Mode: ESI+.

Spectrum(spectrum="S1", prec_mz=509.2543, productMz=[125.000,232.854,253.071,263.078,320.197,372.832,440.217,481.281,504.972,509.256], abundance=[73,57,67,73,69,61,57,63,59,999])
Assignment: Tentative composition C21H42NaO12+. Another ion of the same compound would help confirm this. Eluted at 179 s.

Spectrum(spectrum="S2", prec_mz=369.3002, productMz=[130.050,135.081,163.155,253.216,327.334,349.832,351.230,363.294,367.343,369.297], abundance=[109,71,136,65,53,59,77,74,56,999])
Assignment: Tentative composition C22H41O4+. Eluted at 434 s.

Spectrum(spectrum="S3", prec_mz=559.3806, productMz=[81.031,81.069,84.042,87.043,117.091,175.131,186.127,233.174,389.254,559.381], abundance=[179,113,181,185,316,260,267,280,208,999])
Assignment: Fragments with one fitting formula: 117.091 C6H13O2+, 87.043 C4H7O2+, 81.069 C6H9+. Eluted at 531 s.

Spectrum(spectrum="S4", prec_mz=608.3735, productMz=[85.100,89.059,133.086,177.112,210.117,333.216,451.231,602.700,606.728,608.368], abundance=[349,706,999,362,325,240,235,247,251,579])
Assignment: Fragments with one fitting formula: 133.086 C6H13O3+, 89.059 C4H9O2+, 85.100 C6H13+. Often a marker: 133.086 (polyethylene glycol unit), 89.059 (polyethylene glycol unit); isomers are possible. Eluted at 368 s.

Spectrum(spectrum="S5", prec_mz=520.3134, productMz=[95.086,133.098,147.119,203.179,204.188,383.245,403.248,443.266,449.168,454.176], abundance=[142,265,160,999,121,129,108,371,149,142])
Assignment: Tentative composition C25H46NO10+. This scan alone may not settle the call. Eluted at 362 s.
Peak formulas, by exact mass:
443.266 C23H39O8+ loss of C2H7NO2
403.248 C24H35O5+ loss of CH11NO5
383.245 C24H33NO3+•
204.188 C15H24+•
203.179 C15H23+

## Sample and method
Organism or sample type: Homo sapiens
MS platform: maXis impact HD
Preparation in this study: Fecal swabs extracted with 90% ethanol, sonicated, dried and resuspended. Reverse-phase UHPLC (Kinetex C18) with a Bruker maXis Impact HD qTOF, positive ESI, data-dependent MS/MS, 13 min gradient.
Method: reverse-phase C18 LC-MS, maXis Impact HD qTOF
Extract: 90% ethanol-water
Material: stool (fecal swab)
Study: American Gut Phase 1 - Metabolomics
Tags: human, stool, fecal, metabolome
Accession: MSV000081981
